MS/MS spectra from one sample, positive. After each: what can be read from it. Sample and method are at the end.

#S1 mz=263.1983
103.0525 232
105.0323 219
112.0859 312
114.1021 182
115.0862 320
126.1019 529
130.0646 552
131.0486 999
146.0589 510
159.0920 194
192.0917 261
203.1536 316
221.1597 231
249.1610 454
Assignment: Small ions: 115.0862 C5H11N2O+. Retention time: 4.7 min.

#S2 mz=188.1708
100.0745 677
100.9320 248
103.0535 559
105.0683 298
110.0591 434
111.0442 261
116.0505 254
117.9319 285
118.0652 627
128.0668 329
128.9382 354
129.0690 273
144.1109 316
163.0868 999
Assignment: Unknown. Retention time: 4.9 min.

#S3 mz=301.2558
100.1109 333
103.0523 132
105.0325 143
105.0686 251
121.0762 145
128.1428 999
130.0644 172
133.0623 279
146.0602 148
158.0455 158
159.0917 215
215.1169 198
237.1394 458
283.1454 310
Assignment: Small ions: 128.1428 C8H18N+, 100.1109 C6H14N+. Retention time: 4.9 min.

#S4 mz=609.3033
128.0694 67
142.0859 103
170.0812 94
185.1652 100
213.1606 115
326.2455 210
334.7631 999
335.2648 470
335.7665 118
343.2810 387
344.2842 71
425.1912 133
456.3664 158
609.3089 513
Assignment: Tentative composition C26H50NaO14+. This ion alone may not settle the call. Retention time: 4.9 min.

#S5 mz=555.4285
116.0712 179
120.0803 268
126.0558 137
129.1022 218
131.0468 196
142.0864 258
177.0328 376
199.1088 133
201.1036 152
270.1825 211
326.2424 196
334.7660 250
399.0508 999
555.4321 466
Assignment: Small ions: 126.0558 C6H8NO2+, 116.0712 C5H10NO2+. Retention time: 5.0 min.

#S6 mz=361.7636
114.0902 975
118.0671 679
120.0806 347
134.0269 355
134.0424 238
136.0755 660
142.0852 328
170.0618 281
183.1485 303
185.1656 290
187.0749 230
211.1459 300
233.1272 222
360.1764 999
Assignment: Not annotated. Retention time: 5.1 min.

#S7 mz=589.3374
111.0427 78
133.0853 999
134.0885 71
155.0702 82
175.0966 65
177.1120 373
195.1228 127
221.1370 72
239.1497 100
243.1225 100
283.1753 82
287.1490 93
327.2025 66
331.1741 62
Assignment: Ranked ion formulas (unconfirmed): C33H49O9+, score 0.09. Retention time: 5.7 min.

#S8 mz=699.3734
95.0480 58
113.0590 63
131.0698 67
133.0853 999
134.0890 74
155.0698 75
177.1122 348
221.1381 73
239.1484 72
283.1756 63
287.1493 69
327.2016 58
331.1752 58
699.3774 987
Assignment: Ranked ion formulas (unconfirmed): C32H59O16+, score 0.32; C39H55O11+, score 0.10. Retention time: 6.0 min.

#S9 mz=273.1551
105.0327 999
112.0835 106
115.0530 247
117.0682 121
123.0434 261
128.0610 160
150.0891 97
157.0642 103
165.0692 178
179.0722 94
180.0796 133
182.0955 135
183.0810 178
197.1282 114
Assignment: Ranked ion formulas (unconfirmed): C16H21N2O2+, score 0.15. Retention time: 6.1 min.

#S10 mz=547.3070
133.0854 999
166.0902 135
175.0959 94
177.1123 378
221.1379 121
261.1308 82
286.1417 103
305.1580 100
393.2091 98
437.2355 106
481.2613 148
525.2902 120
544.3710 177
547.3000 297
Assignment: Ranked ion formulas (unconfirmed): C27H47O11+, score 0.18. Retention time: 6.3 min.

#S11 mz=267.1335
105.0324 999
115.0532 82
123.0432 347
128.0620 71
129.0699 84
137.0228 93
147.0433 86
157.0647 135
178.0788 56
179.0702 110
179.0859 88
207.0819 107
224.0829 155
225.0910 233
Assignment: Ranked ion formulas (unconfirmed): C18H19O2+, score 0.20. Retention time: 6.3 min.

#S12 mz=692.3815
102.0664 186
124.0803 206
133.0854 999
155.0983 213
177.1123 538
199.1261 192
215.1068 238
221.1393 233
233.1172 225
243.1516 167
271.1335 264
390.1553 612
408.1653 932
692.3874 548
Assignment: Tentative composition C33H58NO14+. This scan alone may not settle the call. Retention time: 6.4 min.
Peak assignments: 692.3874 = C33H58NO14+ precursor | 408.1653 = C13H30NO13+ | 390.1553 = C13H28NO12+ | 233.1172 = C14H17O3+ | 215.1068 = C14H15O2+

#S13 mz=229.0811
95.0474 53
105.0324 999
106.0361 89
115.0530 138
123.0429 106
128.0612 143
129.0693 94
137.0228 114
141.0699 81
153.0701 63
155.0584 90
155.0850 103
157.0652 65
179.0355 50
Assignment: Ranked ion formulas (unconfirmed): C9H13N2O5+, score 0.17. Retention time: 6.4 min.

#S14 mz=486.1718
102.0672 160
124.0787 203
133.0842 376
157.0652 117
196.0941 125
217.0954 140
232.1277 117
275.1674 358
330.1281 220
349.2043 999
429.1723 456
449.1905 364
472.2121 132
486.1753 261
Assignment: Ranked ion formulas (unconfirmed): C25H28NO9+, score 0.36. Retention time: 6.7 min.

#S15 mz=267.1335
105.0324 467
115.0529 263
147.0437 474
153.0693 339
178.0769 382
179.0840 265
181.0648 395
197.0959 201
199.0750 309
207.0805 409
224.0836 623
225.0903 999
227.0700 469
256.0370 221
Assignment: Probably not a sample metabolite as such: calcium adduct ion, CaC15H24Na+. Retention time: 6.9 min.

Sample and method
Species: Photorhabdus or Xenorhabdus
MS platform: impact
Preparation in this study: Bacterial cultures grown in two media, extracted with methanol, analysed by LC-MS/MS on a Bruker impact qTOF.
Extract: methanol
Method: Bruker impact qTOF LC-MS/MS
Material: bacterial culture extract
Project: PhotoXeno Thai screen
MassIVE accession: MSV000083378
